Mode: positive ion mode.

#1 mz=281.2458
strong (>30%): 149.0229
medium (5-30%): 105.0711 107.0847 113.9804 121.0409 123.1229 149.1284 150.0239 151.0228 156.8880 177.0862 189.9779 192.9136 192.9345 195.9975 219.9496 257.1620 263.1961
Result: Tentative composition C18H33O2+. This scan alone may not settle the call. Much of the strong signal is not assigned to this ion. Retention 7.3 min.

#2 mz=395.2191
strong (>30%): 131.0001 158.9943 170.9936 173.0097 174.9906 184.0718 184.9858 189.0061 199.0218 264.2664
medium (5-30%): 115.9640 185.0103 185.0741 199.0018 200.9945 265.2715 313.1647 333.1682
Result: Reads as metal adduct ion. This scan alone may not settle the call. (p = 0.58). Retention 9.1 min.

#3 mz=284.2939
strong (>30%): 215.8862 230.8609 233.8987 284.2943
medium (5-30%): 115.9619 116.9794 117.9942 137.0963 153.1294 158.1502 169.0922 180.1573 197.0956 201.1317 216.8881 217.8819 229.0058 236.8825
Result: Tentative composition C18H38NO+. Much of the strong signal is not assigned to this ion. Retention 9.2 min.

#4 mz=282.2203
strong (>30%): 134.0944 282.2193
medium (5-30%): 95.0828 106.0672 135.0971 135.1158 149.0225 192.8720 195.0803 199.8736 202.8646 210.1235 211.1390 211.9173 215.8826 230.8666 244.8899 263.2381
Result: Tentative composition C20H28N+. This scan alone may not settle the call. Much of the strong signal is not assigned to this ion. Retention 9.3 min.

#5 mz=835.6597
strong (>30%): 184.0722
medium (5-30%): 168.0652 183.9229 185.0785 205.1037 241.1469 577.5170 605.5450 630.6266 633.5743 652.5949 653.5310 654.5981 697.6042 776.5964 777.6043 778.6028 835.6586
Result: Tentative composition C47H93N2NaO6P+. Another ion of the same compound would help confirm this. (p = 0.61). Retention 10.0 min.
Assigned peaks: 168.0652 C8H10NO3+; 776.5964 C44H84NNaO6P+ loss of C3H9N; 777.6043 C45H87NaO6P+ loss of C2H6N2; 778.6028 C44H86NNaO6P+ loss of C3H7N; 835.6586 C47H93N2NaO6P+ (precursor)

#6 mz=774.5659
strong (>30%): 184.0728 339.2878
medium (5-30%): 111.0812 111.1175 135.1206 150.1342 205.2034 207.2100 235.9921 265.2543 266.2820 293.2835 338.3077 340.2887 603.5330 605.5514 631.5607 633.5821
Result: Tentative composition C42H81NO9P+. (p = 0.52). Retention 10.1 min.
Assigned peaks: 111.0812 C7H11O+; 111.1175 C8H15+; 207.2100 C15H27+; 266.2820 C18H36N+; 293.2835 C20H37O+; 339.2878 C21H39O3+; 603.5330 C39H71O4+; 605.5514 C39H73O4+; 633.5821 C41H77O4+

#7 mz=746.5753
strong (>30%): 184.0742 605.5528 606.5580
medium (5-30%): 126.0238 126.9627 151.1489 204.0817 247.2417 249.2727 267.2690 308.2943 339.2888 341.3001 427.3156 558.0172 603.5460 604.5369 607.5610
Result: Mass differences fit C2H8NO4P to 605.5528. Fragments with one fitting formula: 151.1489 C11H19+. Retention 10.3 min.

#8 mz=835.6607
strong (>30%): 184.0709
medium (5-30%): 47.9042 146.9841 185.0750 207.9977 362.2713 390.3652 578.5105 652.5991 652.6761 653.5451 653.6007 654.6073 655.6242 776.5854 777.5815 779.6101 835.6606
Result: Tentative composition C47H93N2NaO6P+. The call may need more than this one scan. Retention 10.5 min.

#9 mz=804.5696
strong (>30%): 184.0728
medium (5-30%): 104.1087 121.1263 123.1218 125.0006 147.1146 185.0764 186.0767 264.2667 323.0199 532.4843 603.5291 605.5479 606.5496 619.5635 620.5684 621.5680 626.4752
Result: Likely the lipid PS 37:1 (C43H82NO10P, [M+H]+). (p = 0.74). Retention 10.5 min.
Assigned peaks: 125.0006 C2H6O4P+; 264.2667 C18H34N+; 532.4843 C31H67NO3P+; 605.5479 C39H73O4+; 619.5635 C40H75O4+; 626.4752 C32H69NO8P+

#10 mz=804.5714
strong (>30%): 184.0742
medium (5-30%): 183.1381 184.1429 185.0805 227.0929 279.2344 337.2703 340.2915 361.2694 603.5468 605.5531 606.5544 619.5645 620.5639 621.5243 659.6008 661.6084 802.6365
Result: Likely the lipid PS 37:1 (C43H82NO10P, [M+H]+). (p = 0.74). Retention 11.0 min.
Assigned peaks: 183.1381 C11H19O2+; 337.2703 C21H37O3+; 603.5468 C36H76O4P+; 619.5645 C40H75O4+

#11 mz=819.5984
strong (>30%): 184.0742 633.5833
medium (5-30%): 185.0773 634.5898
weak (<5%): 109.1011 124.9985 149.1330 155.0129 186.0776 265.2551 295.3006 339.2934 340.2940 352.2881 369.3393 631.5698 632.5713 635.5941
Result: Tentative composition C44H85NO10P+. The selected precursor is its M+1 isotope peak. (p = 0.51). Retention 11.4 min.

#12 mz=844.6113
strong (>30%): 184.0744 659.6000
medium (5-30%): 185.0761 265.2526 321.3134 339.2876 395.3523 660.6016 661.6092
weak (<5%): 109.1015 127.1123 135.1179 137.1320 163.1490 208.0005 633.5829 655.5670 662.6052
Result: Tentatively the lipid PS 40:2 (C46H86NO10P, [M+H]+). This scan alone may not settle the call. (p = 0.63). Retention 11.4 min.
Assigned peaks: 109.1015 C8H13+; 208.0005 C5H7NO6P+; 265.2526 C18H33O+; 321.3134 C22H41O+; 339.2876 C21H39O3+; 395.3523 C25H47O3+; 659.6000 C43H79O4+; 661.6092 C43H81O4+

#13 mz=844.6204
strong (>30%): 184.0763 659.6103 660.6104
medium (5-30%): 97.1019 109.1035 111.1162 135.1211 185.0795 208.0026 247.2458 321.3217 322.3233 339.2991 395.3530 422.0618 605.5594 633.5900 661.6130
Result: Fragments with one fitting formula: 111.1162 C8H15+, 97.1019 C7H13+. Retention 12.0 min.

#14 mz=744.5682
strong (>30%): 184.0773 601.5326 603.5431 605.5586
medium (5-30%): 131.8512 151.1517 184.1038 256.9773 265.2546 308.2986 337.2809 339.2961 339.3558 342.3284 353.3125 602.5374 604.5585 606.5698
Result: Not annotated. Retention 12.2 min.

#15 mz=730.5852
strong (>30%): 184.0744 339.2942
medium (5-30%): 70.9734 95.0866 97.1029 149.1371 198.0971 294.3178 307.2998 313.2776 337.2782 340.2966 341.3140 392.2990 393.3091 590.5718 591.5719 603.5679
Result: Fragments with one fitting formula: 95.0866 C7H11+. Retention 12.3 min.

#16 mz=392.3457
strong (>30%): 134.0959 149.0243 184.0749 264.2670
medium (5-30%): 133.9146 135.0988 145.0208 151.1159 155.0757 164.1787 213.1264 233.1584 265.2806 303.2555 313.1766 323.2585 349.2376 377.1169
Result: Fragments with one fitting formula: 134.0959 C9H12N+. Retention 12.6 min.

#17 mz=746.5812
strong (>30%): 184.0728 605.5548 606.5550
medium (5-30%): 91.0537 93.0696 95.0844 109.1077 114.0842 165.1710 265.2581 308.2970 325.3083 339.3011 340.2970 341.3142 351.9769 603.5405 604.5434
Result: Fragments with one fitting formula: 93.0696 C7H9+, 91.0537 C7H7+. Retention 12.6 min.

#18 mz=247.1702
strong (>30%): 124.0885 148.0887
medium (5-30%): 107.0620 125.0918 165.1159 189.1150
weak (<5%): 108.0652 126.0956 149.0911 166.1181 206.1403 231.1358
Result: Tentative composition C16H23O2+. (p = 0.54). Retention 16.3 min.

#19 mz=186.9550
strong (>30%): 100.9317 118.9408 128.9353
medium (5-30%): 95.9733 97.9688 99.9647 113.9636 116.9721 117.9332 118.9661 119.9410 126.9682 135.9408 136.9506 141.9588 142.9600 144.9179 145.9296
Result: Reads as inorganic or metal-containing ion. This scan alone may not settle the call. (p = 0.78). Retention 16.7 min.

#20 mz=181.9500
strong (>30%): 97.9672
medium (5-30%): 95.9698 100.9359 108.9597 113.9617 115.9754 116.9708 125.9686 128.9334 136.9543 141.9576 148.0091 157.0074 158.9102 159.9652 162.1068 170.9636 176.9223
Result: Reads as inorganic or metal-containing ion. This scan alone may not settle the call. (p = 0.78). Retention 16.8 min.

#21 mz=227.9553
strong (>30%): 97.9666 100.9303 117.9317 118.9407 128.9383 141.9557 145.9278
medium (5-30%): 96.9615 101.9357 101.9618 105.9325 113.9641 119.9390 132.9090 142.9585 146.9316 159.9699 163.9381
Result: Mass differences fit CH2O2 + H2O to 163.9381, C3H2O3 to 141.9557. Retention 17.0 min.

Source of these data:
Organism: Homo sapiens
Instrument: maXis
Method: organic extract, maXis
Material: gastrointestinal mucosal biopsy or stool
Title: Human dataset
Accession: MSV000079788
